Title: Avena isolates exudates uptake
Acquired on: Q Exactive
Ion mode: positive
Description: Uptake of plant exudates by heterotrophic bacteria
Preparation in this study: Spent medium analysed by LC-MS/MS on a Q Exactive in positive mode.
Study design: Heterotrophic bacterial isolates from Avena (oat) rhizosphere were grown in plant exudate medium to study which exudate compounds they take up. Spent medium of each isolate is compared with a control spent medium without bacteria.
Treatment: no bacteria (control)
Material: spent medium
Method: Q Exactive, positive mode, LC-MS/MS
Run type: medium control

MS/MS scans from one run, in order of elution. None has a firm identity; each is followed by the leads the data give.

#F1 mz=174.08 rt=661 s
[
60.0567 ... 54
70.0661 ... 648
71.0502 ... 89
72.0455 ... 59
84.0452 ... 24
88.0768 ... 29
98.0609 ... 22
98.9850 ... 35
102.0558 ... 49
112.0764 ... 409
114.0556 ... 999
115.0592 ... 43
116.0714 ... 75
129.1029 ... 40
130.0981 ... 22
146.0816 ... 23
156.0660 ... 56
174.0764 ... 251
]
Low-mass fragments fit 70.0661 C4H8N+. Formula: undetermined. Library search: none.

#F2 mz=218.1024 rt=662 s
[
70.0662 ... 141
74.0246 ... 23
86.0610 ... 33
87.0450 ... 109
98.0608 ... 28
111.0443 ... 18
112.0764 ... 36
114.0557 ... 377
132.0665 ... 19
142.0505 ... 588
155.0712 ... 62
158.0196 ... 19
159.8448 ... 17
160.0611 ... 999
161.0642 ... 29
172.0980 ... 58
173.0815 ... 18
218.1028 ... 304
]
Low-mass fragments fit 172.0980 C8H14NO3+, 155.0712 C8H11O3+, 142.0505 C6H8NO3+, 114.0557 C5H8NO2+, 87.0450 C4H7O2+, 70.0662 C4H8N+. Formula: undetermined. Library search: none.

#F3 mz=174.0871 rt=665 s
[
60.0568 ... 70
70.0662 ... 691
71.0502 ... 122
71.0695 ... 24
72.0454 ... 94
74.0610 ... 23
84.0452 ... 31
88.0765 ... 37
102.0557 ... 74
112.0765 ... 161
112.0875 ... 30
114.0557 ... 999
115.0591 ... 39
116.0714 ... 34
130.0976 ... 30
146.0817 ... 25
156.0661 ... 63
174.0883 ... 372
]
Low-mass fragments fit 114.0557 C5H8NO2+, 102.0557 C4H8NO2+, 72.0454 C3H6NO+, 71.0502 C4H7O+, 70.0662 C4H8N+. Formula: undetermined. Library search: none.

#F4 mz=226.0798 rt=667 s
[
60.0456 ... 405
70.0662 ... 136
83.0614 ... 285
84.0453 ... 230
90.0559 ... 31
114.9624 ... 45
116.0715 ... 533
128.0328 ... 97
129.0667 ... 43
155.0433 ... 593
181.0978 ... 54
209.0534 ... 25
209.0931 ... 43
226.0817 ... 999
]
Low-mass fragments fit 116.0715 C5H10NO2+, 90.0559 C3H8NO2+, 84.0453 C4H6NO+, 83.0614 C4H7N2+, 70.0662 C4H8N+. Formula: undetermined. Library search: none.

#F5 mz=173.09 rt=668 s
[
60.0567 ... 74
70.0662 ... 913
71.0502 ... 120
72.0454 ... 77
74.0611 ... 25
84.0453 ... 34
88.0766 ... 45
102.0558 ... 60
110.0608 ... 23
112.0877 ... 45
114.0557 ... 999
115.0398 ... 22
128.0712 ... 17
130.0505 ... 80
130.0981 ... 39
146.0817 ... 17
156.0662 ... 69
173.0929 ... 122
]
Formula: undetermined. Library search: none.

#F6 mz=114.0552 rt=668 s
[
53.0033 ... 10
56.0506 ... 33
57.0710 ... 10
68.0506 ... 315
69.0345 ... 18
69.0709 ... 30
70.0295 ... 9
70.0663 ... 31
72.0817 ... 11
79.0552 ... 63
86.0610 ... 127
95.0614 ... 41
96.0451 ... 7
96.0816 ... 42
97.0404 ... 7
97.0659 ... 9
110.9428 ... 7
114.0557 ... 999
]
Low-mass fragments fit 86.0610 C4H8NO+, 70.0663 C4H8N+, 69.0345 C4H5O+, 68.0506 C4H6N+. Formula: undetermined. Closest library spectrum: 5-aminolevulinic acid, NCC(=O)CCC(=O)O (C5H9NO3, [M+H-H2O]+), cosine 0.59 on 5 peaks; too weak to name it.

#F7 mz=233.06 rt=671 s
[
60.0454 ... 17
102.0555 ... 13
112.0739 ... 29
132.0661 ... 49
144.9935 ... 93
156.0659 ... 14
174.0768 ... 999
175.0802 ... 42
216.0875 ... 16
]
Formula: undetermined. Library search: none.

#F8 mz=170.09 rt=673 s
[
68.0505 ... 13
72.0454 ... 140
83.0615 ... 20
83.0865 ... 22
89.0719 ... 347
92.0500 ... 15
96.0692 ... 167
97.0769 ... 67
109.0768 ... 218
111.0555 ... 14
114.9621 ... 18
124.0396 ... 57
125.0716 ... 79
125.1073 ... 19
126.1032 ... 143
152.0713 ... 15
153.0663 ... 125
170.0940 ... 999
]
Low-mass fragments fit 97.0769 C5H9N2+, 89.0719 C3H9N2O+, 72.0454 C3H6NO+. Formula: undetermined. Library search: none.

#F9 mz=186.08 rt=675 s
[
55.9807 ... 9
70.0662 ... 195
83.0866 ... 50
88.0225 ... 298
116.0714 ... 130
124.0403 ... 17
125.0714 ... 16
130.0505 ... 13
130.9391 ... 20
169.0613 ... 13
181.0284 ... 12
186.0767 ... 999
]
Low-mass fragments fit 83.0866 C6H11+, 70.0662 C4H8N+. Formula: undetermined. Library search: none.

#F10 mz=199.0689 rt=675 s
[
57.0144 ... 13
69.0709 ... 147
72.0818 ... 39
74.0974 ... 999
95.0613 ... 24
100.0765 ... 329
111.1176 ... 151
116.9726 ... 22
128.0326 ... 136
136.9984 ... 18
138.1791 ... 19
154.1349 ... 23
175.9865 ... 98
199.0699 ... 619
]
Low-mass fragments fit 100.0765 C5H10NO+, 74.0974 C4H12N+. Formula: undetermined. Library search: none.

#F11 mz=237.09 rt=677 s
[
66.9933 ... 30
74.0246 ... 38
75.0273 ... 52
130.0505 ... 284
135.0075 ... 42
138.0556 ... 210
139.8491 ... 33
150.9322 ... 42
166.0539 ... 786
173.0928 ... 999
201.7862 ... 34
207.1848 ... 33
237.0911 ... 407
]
Low-mass fragments fit 173.0928 C7H13N2O3+, 130.0505 C5H8NO3+. Formula: undetermined. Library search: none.

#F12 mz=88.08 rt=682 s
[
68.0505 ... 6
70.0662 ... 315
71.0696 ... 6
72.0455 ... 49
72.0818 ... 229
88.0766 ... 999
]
Formula: undetermined. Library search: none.

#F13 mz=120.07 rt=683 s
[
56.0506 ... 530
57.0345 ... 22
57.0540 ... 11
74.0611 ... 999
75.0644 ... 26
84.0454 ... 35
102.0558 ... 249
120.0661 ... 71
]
Formula: undetermined. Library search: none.

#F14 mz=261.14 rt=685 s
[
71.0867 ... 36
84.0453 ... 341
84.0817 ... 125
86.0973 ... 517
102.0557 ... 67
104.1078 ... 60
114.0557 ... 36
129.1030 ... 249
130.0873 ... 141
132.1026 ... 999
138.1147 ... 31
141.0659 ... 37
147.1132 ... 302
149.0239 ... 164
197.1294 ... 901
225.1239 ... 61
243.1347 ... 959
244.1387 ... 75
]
Low-mass fragments fit 147.1132 C6H15N2O2+, 132.1026 C6H14NO2+, 130.0873 C6H12NO2+, 129.1030 C6H13N2O+, 104.1078 C5H14NO+, 102.0557 C4H8NO2+, 86.0973 C5H12N+, 84.0817 C5H10N+, 84.0453 C4H6NO+. Formula: undetermined. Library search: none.

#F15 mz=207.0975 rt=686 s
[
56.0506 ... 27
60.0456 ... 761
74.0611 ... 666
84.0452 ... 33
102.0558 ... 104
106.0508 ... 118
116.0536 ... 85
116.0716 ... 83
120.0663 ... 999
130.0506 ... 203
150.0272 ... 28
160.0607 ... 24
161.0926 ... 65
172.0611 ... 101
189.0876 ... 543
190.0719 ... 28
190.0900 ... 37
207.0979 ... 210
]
Low-mass fragments fit 161.0926 C6H13N2O3+, 130.0506 C5H8NO3+, 120.0663 C4H10NO3+, 116.0716 C5H10NO2+, 106.0508 C3H8NO3+, 102.0558 C4H8NO2+, 74.0611 C3H8NO+. Formula: undetermined. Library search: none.

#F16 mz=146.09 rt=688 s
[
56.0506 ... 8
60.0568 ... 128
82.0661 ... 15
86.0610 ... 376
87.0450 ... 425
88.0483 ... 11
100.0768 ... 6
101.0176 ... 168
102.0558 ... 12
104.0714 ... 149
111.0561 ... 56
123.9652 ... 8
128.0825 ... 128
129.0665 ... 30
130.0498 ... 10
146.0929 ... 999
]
Formula: undetermined. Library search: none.

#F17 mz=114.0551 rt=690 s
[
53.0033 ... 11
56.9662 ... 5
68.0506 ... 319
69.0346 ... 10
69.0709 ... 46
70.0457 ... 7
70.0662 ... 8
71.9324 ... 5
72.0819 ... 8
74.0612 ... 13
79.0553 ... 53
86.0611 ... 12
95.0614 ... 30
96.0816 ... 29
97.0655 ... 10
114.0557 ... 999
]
Low-mass fragments fit 68.0506 C4H6N+. Formula: undetermined. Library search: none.

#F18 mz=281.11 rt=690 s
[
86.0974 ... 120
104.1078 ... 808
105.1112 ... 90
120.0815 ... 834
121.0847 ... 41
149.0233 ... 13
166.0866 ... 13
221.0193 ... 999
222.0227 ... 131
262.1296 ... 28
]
Low-mass fragments fit 120.0815 C8H10N+, 104.1078 C5H14NO+, 86.0974 C5H12N+. Formula: undetermined. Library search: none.

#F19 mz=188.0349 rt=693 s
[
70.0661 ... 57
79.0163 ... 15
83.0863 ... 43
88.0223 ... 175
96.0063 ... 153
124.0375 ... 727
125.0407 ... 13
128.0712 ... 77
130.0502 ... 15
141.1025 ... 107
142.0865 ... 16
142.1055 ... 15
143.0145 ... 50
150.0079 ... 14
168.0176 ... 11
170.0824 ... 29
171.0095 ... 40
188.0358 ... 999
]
Formula: undetermined. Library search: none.

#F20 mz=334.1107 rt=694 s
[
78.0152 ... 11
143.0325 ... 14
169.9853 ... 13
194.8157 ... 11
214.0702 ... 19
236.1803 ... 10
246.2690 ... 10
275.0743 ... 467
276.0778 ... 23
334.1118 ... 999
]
Formula: undetermined. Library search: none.

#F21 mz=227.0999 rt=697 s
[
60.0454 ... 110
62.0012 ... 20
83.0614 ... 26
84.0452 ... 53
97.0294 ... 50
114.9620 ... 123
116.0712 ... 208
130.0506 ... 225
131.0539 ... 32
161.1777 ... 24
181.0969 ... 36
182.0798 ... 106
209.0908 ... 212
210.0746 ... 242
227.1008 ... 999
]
Low-mass fragments fit 130.0506 C5H8NO3+, 116.0712 C5H10NO2+, 84.0452 C4H6NO+, 83.0614 C4H7N2+, 60.0454 C2H6NO+. Formula: undetermined. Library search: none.

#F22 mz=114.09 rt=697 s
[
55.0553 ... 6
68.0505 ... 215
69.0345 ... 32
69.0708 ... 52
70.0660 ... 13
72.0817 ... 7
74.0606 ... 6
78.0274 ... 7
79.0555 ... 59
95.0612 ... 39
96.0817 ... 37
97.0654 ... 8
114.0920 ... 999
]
Low-mass fragments fit 70.0660 C4H8N+, 68.0505 C4H6N+. Formula: undetermined. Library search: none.

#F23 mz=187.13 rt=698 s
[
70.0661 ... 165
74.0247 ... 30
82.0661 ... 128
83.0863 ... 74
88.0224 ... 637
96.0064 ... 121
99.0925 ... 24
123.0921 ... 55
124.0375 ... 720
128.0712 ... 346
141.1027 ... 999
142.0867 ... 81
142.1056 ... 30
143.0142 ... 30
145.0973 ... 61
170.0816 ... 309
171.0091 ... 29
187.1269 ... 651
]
Low-mass fragments fit 145.0973 C6H13N2O2+. Formula: undetermined. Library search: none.

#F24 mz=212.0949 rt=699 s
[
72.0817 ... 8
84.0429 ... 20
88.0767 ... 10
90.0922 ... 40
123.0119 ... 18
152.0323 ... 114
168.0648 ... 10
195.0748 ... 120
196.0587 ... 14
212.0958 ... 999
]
Low-mass fragments fit 90.0922 C4H12NO+, 88.0767 C4H10NO+, 72.0817 C4H10N+. Formula: undetermined. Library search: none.

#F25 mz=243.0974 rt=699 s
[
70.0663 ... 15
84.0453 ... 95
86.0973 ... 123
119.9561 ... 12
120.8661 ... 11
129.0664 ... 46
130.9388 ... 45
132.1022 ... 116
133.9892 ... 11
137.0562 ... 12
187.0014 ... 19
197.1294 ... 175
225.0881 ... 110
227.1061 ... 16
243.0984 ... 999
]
Low-mass fragments fit 129.0664 C5H9N2O2+, 86.0973 C5H12N+, 84.0453 C4H6NO+, 70.0663 C4H8N+. Formula: undetermined. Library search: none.
